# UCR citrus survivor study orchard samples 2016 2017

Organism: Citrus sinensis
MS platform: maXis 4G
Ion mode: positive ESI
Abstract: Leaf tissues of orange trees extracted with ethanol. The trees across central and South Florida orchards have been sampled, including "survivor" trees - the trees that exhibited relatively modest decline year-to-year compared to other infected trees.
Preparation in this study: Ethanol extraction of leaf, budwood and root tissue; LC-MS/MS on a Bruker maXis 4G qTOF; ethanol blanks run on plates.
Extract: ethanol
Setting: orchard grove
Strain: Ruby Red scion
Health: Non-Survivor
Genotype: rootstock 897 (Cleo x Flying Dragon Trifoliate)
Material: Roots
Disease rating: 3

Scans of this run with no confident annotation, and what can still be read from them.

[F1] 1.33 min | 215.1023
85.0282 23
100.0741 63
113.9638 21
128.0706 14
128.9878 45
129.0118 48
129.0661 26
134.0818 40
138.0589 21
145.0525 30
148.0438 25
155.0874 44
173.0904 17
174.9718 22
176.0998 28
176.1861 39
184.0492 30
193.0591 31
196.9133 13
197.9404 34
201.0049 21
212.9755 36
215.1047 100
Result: Neutral losses: C2H2O to 173.0904. Low-mass fragments fit 85.0282 C4H5O2+.

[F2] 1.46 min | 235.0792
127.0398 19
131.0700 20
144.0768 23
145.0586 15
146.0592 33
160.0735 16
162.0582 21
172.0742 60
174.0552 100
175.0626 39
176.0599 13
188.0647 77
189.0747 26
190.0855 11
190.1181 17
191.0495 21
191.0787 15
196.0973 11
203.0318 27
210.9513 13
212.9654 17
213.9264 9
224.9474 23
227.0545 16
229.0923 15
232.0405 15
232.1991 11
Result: Tentative composition C12H12NO4+. What was isolated is the M+1 isotope of that ion.

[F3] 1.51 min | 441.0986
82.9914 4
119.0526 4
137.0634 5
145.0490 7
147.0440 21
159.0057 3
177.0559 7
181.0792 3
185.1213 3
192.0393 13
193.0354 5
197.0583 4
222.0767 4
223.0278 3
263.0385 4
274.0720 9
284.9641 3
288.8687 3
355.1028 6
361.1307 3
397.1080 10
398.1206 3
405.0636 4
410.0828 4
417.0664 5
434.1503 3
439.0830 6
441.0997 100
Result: Neutral losses: CO2 to 397.1080. Candidate ion formulas, none certain: C15H25N2O9S2+, score 0.10.

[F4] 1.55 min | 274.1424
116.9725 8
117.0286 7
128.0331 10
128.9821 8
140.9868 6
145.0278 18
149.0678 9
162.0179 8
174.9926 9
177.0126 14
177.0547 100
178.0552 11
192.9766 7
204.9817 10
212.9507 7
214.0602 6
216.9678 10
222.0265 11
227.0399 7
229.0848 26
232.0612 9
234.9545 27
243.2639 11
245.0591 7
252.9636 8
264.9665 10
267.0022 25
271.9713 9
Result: Ion C16H20NO3+, likely [M+H]+ of C16H19NO3; structure open. This scan alone may not settle the call. Confidence 0.78.
Peak assignments: 128.0331 = C5H6NO3+ loss of C11H14; 145.0278 = C9H5O2+ loss of C7H15NO; 177.0547 = C10H9O3+ loss of C6H11N; 229.0848 = C14H13O3+ loss of C2H7N

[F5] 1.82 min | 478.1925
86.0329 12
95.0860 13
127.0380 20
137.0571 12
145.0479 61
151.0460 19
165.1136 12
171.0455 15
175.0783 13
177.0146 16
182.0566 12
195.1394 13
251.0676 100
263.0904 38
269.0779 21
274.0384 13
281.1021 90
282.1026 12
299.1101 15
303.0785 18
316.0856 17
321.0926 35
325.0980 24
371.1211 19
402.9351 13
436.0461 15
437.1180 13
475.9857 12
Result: Tentative composition C20H32NO12+. Confidence 0.82.
Peak assignments: 95.0860 = C7H11+; 127.0380 = C6H7O3+; 145.0479 = C6H9O4+; 251.0676 = C16H11O3+; 274.0384 = C6H12NO11+; 281.1021 = C14H17O6+ loss of C6H15NO6; 299.1101 = C14H19O7+ loss of C6H13NO5; 316.0856 = C9H18NO11+ loss of C11H14O

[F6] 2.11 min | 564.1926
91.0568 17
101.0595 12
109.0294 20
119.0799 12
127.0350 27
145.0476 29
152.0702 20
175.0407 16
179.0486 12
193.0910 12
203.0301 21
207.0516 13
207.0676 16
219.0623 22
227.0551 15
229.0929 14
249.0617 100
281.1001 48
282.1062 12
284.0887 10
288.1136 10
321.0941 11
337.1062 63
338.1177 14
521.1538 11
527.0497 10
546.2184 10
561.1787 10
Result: Low-mass fragments fit 119.0799 C4H11N2O2+. Candidate ion formulas, none certain: C24H30N5O11+, score 0.08.

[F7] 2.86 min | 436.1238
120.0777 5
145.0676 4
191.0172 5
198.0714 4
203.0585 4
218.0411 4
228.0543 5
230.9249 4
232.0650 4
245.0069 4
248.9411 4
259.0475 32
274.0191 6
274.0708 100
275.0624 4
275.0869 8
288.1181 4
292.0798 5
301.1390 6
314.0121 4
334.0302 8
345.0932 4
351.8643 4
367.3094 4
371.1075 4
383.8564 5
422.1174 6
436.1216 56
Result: Ion C20H22NO10+, likely [M+H]+ of C20H21NO10; structure open. This scan alone may not settle the call. Confidence 0.84.
Peak assignments: 191.0172 = C6H7O7+; 274.0191 = C9H8NO9+ loss of C11H14O; 274.0708 = C14H12NO5+ loss of C6H10O5; 292.0798 = C14H14NO6+ loss of C6H8O4; 314.0121 = C11H8NO10+ loss of C9H14; 436.1216 = precursor

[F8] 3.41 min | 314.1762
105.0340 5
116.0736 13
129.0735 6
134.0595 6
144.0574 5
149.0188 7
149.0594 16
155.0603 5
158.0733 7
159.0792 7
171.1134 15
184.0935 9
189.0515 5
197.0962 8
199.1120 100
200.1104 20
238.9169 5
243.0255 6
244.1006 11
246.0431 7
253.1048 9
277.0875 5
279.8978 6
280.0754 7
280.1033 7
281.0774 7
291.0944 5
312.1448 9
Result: Tentative composition C19H24NO3+. Confidence 0.71.
Peak assignments: 105.0340 = C7H5O+; 134.0595 = C8H8NO+ loss of C11H16O2; 149.0594 = C9H9O2+ loss of C10H15NO; 159.0792 = C11H11O+ loss of C8H13NO2; 197.0962 = C14H13O+ loss of C5H11NO2; 199.1120 = C14H15O+ loss of C5H9NO2

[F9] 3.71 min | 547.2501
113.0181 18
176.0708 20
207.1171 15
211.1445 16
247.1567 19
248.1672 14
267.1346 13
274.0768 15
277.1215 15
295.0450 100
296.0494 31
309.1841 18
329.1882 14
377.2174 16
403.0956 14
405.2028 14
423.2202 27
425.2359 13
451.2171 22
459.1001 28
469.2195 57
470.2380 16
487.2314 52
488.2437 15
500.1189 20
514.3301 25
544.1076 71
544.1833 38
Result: Tentative composition C29H39O10+. This scan alone may not settle the call.

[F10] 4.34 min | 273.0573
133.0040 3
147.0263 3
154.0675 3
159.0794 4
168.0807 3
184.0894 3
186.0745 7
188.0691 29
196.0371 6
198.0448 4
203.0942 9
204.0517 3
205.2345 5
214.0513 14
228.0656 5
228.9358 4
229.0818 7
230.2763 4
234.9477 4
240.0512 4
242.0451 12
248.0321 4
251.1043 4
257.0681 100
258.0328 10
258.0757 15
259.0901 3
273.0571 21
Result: Reads as metal adduct ion. Confidence 0.57.

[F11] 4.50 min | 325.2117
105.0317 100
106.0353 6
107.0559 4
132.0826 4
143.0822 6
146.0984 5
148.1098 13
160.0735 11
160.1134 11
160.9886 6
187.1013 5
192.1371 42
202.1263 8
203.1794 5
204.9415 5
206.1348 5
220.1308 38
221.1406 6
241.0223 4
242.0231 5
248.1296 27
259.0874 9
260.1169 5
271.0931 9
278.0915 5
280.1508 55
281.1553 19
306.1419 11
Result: Tentative composition C17H29N2O4+. This scan alone may not settle the call. Confidence 0.70.
Peak assignments: 105.0317 = C7H5O+; 143.0822 = C6H11N2O2+ loss of C11H18O2; 192.1371 = C12H18NO+ loss of C5H11NO3; 203.1794 = C15H23+ loss of C2H6N2O4; 220.1308 = C13H18NO2+ loss of C4H11NO2; 280.1508 = C15H22NO4+ loss of C2H7N
Possible structures for C17H25NO4 [M+NH4]+ (probability): COCC(=O)N(c1c(C)cccc1C)C(C)C(=O)OC(C)C 0.21; something else 0.79

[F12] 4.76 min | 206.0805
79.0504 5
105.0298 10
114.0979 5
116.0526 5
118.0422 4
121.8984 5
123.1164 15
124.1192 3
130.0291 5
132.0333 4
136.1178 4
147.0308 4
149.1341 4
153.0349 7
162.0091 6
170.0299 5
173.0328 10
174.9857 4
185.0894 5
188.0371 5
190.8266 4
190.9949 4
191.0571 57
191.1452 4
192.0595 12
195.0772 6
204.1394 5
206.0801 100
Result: Ion formula C11H12NO3+; adduct and structure open. This scan alone may not settle the call.

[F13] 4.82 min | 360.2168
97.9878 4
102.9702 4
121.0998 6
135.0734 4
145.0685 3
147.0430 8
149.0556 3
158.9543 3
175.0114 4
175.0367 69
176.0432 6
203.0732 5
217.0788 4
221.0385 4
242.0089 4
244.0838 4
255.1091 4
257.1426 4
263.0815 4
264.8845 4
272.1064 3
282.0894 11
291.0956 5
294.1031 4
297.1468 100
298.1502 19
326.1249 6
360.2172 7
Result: Tentative composition C21H30NO4+. Confidence 0.75.
Peak assignments: 97.9878 = C3NO3+; 121.0998 = C9H13+; 147.0430 = C9H7O2+; 175.0367 = C10H7O3+ loss of C11H23NO; 297.1468 = C19H21O3+ loss of C2H9NO; 360.2172 = precursor

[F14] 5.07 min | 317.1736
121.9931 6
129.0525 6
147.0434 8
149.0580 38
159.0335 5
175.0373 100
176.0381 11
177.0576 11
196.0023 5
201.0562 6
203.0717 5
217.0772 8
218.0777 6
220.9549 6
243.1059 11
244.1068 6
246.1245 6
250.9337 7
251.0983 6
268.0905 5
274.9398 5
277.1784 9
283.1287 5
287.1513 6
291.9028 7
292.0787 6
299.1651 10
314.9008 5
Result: Ion C19H25O4+, likely [M+H]+ of C19H24O4; structure open. Confidence 0.79.
Peak assignments: 147.0434 = C9H7O2+ loss of C10H18O2; 149.0580 = C9H9O2+ loss of C10H16O2; 175.0373 = C10H7O3+ loss of C9H18O; 299.1651 = C19H23O3+ loss of H2O

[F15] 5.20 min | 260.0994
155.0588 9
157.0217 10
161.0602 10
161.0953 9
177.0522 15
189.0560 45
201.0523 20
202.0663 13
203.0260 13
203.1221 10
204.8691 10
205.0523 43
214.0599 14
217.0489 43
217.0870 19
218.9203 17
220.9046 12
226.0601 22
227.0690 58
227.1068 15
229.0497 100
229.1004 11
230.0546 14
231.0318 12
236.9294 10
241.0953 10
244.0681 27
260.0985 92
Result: Ion formula C15H15O4+; adduct and structure open. What was isolated is the M+1 isotope of that ion.
